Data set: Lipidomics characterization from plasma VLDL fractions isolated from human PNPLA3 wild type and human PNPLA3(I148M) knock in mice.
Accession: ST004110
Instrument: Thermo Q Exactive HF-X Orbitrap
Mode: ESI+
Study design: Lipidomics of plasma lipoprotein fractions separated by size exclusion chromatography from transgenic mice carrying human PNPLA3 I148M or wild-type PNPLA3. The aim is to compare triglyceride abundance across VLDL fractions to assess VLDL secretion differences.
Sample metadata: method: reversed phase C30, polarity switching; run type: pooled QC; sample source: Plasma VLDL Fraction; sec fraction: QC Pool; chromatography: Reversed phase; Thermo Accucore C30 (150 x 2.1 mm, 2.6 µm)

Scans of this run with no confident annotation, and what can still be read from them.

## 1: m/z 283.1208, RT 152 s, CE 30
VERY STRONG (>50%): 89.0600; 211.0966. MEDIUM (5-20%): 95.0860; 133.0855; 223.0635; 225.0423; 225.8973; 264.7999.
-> Likely siloxane background ion. A better scan would help confirm this. The spectrum may be mixed.

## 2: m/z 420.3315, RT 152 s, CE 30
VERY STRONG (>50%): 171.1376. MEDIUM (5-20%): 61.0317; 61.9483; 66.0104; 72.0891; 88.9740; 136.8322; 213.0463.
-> Tentative composition C22H46NO6+.
Structure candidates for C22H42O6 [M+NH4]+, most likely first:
Triethylene glycol bis(2-ethylhexanoate), CCCCC(CC)C(=O)OCCOCCOCCOC(=O)C(CC)CCCC: 0.15
not listed: 0.85

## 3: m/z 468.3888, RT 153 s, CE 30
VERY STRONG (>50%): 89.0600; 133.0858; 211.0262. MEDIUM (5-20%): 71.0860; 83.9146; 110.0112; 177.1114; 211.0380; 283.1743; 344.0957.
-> C24H54NO7+; most likely C24H50O7 as [M+NH4]+. No structure assigned.
Structure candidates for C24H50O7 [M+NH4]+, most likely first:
Hexaethylene glycol monododecyl ether, CCCCCCCCCCCCOCCOCCOCCOCCOCCOCCO: 0.30
not listed: 0.70

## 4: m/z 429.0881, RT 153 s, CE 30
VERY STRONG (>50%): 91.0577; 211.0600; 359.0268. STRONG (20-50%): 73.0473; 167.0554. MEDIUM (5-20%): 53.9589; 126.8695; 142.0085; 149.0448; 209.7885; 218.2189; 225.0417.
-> Likely siloxane background ion. A better scan would help confirm this.

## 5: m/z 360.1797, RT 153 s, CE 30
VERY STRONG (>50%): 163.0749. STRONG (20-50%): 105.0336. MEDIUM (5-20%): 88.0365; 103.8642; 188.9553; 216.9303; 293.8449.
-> Tentative composition C20H26NO5+.
Structure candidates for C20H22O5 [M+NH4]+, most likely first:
Di(propylene glycol) dibenzoate, CC(COCC(C)OC(=O)c1ccccc1)OC(=O)c1ccccc1: 0.32
not listed: 0.68

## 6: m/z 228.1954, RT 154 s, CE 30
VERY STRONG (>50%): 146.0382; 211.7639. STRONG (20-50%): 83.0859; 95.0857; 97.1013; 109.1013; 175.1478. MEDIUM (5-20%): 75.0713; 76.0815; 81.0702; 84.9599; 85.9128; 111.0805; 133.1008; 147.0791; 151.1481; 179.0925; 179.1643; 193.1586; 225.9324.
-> Precursor loses H2O + NH3 to 193.1586. Tentative composition C13H26NO2+.

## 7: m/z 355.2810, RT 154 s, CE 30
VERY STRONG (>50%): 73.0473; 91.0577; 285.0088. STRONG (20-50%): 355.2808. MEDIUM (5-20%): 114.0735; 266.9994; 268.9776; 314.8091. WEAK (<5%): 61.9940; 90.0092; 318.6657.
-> Likely siloxane background ion. The spectrum may be mixed.

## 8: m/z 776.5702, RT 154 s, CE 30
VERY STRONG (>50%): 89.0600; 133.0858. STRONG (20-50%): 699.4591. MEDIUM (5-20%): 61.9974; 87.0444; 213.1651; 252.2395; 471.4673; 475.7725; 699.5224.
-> Tentative composition C38H82NO14+.
Structure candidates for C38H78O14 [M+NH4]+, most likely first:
CCCCCCCCCCCCOCCOCCOCCOCCOCCOCCOCCOCCOCCOCCOCCOCCOCCO: 0.27
not listed: 0.73

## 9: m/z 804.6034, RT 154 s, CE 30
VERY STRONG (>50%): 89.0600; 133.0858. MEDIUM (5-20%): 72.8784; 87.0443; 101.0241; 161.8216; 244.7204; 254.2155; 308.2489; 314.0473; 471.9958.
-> By mass alone: 133.0858 C6H13O3+, 89.0600 C4H9O2+, 87.0443 C4H7O2+.

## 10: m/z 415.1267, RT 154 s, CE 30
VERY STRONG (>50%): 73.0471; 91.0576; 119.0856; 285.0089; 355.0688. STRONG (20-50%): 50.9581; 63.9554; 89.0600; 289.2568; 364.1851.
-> Likely siloxane background ion.

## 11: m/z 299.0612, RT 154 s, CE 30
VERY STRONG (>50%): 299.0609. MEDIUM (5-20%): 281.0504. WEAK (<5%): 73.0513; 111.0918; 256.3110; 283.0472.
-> Precursor loses H2O to 281.0504. The spectrum may be mixed.

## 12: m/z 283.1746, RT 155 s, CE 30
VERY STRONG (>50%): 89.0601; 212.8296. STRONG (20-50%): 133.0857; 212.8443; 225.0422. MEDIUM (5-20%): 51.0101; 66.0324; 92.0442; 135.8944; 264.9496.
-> Ion formula C12H27O7+; adduct and structure open. May be an in-source fragment. Much of the strong signal is not assigned to this ion. The spectrum may be mixed.

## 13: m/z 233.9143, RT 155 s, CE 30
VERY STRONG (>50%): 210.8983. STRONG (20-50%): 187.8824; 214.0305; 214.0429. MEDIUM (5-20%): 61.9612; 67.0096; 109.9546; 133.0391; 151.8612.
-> Likely inorganic or metal-containing ion. The spectrum may be mixed.

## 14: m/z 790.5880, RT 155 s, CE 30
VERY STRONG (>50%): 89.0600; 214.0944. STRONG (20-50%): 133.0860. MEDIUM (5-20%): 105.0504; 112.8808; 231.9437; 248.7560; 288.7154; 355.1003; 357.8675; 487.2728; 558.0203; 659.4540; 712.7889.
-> By mass alone: 133.0860 C6H13O3+, 89.0600 C4H9O2+.

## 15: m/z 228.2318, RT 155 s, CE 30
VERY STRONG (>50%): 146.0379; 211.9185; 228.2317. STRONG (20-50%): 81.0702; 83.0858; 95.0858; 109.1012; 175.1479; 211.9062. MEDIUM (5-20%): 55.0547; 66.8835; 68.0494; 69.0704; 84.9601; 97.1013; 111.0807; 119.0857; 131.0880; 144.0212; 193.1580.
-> Tentative composition C14H30NO+. This spectrum alone may not be enough to confirm it. The spectrum may be mixed.

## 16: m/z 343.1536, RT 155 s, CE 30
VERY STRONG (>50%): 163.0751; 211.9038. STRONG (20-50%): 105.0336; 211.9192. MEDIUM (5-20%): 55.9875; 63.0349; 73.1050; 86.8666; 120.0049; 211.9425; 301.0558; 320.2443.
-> Tentative composition C20H23O5+. Much of the strong signal is not assigned to this ion. The spectrum may be mixed.

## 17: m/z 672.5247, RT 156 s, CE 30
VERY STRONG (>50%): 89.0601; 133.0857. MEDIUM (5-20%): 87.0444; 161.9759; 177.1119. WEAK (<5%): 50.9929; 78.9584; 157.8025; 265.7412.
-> C34H74NO11+; most likely C34H70O11 as [M+NH4]+. No structure assigned. Class: Organooxygen compounds.
Structure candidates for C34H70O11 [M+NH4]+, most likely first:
CCCCCCCCCCCCCCOCCOCCOCCOCCOCCOCCOCCOCCOCCOCCO: 0.28
CCCCCCCCCCCCC(C)OCCOCCOCCOCCOCCOCCOCCOCCOCCOCCO (in silico): 0.05
not listed: 0.67

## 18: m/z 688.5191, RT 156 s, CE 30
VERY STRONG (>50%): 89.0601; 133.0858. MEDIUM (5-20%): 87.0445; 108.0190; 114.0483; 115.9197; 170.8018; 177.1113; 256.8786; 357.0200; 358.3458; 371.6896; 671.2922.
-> C34H74NO12+; most likely C34H70O12 as [M+NH4]+. No structure assigned. Class: Organooxygen compounds.
Structure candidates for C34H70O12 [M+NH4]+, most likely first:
CCCCCCCCCCCCOCCOCCOCCOCCOCCOCCOCCOCCOCCOCCOCCO: 0.18
CCCCCCCCCCC(C)OCCOCCOCCOCCOCCOCCOCCOCCOCCOCCOCCO (in silico): 0.04
not listed: 0.78

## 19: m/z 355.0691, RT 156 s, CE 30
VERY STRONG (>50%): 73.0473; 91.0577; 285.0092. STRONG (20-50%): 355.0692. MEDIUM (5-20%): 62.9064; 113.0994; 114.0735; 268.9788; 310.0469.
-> Likely siloxane background ion.
